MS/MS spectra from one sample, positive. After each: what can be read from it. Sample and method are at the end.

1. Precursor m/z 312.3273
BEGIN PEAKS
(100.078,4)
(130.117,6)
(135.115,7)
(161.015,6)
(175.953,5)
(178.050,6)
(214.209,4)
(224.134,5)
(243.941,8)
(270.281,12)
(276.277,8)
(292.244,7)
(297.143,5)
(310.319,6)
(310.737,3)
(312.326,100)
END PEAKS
Tentative composition C20H42NO+. A better scan would help confirm this. Observed at 793 s.

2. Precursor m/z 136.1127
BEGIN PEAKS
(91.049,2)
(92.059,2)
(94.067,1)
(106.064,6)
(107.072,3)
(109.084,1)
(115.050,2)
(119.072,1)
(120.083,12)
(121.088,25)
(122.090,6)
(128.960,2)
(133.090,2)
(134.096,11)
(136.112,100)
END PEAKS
Composition C9H14N+; not identified further. A better scan would help confirm this. Observed at 794 s.
Fragment ions: 136.112 precursor; 106.064 C7H8N+ loss of C2H6

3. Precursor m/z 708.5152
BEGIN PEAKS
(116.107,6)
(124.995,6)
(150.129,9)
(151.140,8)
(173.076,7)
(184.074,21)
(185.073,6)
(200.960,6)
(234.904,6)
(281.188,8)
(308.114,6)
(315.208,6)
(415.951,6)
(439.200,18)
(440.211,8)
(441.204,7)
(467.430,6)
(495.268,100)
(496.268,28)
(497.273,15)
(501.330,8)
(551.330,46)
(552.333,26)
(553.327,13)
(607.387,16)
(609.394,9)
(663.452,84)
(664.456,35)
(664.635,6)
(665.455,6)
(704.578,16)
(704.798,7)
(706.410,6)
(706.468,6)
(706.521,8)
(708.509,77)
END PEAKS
Losses from the precursor: C2H7N to 663.452. Small ions: 150.129 C10H16N+. Observed at 797 s.

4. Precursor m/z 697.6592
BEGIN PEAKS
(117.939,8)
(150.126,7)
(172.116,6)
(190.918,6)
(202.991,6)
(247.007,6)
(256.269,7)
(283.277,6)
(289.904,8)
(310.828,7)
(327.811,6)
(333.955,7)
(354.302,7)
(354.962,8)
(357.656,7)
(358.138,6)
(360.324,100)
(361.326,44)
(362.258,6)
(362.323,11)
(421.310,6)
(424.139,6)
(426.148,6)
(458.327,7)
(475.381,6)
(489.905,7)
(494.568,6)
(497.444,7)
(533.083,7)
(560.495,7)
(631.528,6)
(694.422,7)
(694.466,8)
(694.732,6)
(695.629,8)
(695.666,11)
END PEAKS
Tentative composition C44H86N2NaO2+. This ion alone may not settle the call. Observed at 797 s.
Fragment ions: 497.444 C31H58N2NaO+; 494.568 C34H72N+

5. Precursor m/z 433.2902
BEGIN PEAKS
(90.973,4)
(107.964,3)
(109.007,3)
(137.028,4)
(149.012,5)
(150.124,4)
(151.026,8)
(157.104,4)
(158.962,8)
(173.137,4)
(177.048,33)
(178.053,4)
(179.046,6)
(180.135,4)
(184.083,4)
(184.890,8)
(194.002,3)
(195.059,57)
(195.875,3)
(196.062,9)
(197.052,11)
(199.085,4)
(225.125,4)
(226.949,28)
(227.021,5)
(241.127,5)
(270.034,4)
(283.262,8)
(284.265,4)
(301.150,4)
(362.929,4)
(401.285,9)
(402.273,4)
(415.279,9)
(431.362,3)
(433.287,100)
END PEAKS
Likely formula C25H40N2O2S ([M+H]+, ion C25H41N2O2S+). A better scan would help confirm this. Observed at 798 s.
Structure candidates for C25H40N2O2S [M+H]+, most likely first: 11% CCCCCCCCCCCCCCCC(=O)OCCNc1nc2ccccc2s1 (in silico); 89% none of these
Fragment ions: 433.287 precursor; 415.279 C25H39N2OS+ loss of H2O; 283.262 C18H35O2+; 241.127 C13H21O2S+; 225.125 C16H17O+; 199.085 C12H11N2O+; 195.059 C9H11N2OS+; 177.048 C9H9N2S+; 173.137 C10H21S+; 157.104 C9H17S+

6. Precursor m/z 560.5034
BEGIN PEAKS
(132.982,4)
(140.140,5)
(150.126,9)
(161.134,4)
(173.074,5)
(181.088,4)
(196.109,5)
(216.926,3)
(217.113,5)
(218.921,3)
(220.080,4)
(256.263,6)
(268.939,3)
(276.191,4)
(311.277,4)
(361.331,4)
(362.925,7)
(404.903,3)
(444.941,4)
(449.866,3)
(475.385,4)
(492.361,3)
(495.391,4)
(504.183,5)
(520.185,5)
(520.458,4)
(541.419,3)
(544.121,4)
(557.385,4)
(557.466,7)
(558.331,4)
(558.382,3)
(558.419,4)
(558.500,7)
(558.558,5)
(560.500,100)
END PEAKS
Composition C34H67NNaO3+; not identified further. This ion alone may not settle the call. Observed at 798 s.

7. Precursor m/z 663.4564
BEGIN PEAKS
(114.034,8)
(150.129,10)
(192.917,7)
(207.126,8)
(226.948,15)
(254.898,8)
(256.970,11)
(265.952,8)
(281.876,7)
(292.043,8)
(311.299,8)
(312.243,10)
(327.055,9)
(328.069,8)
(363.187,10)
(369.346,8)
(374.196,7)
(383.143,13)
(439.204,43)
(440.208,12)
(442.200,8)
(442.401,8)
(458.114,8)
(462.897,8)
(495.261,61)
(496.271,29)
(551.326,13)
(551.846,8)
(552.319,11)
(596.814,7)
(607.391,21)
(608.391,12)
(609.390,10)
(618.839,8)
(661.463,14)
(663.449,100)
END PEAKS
Composition C42H64O4P+; not identified further. Observed at 799 s.

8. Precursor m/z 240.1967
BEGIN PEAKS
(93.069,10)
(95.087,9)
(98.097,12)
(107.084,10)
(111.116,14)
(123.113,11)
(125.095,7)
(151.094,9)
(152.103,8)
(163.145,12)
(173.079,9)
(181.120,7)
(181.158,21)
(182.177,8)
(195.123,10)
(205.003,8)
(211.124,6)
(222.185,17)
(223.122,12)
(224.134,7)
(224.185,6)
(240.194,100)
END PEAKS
Tentative composition C14H26NO2+. Observed at 800 s.
Structure candidates for C14H25NO2 [M+H]+, most likely first: 17% 1-methyl-2-morpholin-4-yl-4-prop-1-en-2-ylcyclohexan-1-ol, C=C(C)C1CCC(C)(O)C(N2CCOCC2)C1; 5% 4-(2-ethyl-2-methylcyclopentyl)-N-(2-oxoethyl)butanamide, CCC1(C)CCCC1CCCC(=O)NCC=O; 78% none of these
Fragment ions: 240.194 precursor; 222.185 C14H24NO+ loss of H2O; 181.158 C12H21O+ loss of C2H5NO; 181.120 C11H17O2+ loss of C3H9N; 125.095 C8H13O+; 111.116 C8H15+; 107.084 C8H11+; 98.097 C6H12N+; 95.087 C7H11+; 93.069 C7H9+

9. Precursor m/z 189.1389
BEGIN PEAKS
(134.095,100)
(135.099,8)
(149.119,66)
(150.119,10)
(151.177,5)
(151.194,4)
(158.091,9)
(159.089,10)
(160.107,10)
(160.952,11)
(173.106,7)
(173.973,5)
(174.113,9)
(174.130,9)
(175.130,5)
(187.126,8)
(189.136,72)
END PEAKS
Composition C12H17N2+; not identified further. A better scan would help confirm this. Observed at 801 s.
Fragment ions: 189.136 precursor; 173.106 C11H13N2+ loss of CH4; 134.095 C9H12N+ loss of C3H5N

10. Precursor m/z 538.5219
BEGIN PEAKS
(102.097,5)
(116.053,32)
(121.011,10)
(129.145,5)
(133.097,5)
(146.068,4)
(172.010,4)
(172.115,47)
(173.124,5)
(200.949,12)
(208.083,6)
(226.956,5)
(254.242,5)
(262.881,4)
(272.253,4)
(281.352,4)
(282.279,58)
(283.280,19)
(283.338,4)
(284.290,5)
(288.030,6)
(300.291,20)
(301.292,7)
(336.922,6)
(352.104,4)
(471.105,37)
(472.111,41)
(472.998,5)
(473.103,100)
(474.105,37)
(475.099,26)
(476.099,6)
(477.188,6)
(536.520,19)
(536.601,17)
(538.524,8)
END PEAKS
Likely formula C34H67NO3 ([M+H]+, ion C34H68NO3+). Much of the strong signal is not assigned to this ion. Observed at 802 s.

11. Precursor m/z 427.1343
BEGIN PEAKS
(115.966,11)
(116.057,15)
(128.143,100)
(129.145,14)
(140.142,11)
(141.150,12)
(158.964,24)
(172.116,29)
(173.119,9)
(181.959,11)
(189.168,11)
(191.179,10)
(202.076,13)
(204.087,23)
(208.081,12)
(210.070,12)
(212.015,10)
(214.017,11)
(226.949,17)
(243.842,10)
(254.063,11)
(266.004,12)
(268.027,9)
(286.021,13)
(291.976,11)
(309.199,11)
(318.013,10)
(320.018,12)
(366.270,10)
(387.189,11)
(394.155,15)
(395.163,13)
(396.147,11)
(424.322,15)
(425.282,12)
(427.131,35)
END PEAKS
Small ions: 140.142 C9H18N+, 128.143 C8H18N+. Observed at 804 s.

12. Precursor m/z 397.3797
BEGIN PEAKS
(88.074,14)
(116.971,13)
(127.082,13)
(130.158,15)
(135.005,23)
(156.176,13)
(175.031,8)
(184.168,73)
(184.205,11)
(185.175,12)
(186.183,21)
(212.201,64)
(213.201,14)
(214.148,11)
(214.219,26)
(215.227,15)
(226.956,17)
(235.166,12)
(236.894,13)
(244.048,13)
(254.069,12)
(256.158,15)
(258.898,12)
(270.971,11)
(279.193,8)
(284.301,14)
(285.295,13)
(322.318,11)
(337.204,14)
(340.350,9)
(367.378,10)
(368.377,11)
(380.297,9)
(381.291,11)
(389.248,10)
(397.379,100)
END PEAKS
Small ions: 156.176 C10H22N+, 130.158 C8H20N+, 88.074 C4H10NO+. Observed at 809 s.

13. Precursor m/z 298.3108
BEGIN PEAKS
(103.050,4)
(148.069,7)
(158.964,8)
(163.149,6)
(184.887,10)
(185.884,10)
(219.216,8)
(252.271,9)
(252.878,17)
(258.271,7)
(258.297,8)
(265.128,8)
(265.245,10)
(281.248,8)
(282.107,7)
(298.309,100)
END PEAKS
Tentative composition C19H40NO+. A better scan would help confirm this. Observed at 810 s.

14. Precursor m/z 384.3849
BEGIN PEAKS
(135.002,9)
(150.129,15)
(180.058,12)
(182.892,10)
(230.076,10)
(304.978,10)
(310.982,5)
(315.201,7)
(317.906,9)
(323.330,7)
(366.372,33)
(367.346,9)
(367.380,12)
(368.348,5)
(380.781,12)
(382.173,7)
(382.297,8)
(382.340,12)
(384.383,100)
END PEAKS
Tentative composition C24H50NO2+. Observed at 812 s.

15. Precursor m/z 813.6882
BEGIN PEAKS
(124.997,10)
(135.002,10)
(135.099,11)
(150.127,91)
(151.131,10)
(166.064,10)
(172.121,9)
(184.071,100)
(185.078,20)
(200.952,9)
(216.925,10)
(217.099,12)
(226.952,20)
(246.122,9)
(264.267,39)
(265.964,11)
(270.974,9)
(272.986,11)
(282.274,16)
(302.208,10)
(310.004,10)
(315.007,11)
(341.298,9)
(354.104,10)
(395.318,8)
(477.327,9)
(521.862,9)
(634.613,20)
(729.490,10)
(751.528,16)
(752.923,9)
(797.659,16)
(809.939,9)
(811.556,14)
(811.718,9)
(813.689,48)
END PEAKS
Likely formula C47H93N2O6P ([M+H]+, ion C47H94N2O6P+). Observed at 818 s.
Fragment ions: 813.689 precursor; 797.659 C46H90N2O6P+ loss of CH4; 634.613 C41H80NO3+; 477.327 C25H50O6P+; 264.267 C18H34N+; 246.122 C11H21NO3P+; 184.071 C5H15NO4P+; 166.064 C12H8N+; 150.127 C10H16N+; 135.099 C6H15O3+; 124.997 C4HN2O3+

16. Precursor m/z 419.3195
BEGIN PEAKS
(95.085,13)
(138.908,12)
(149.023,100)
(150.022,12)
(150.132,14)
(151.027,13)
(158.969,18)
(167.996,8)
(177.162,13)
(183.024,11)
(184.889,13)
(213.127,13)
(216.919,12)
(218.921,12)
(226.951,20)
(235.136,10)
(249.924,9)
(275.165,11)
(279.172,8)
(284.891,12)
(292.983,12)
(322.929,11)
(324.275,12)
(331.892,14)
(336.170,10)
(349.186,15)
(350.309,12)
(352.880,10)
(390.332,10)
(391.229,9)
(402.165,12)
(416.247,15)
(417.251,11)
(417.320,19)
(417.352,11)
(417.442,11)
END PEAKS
Tentative composition C26H43O4+. Much of the strong signal is not assigned to this ion. Observed at 818 s.

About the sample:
Sample origin: Streptococcus gordonii
Mass spectrometer: maXis
Preparation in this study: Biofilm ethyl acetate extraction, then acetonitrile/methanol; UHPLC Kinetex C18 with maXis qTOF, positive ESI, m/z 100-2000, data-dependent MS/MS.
Sample metadata: material: biofilm extract
Study: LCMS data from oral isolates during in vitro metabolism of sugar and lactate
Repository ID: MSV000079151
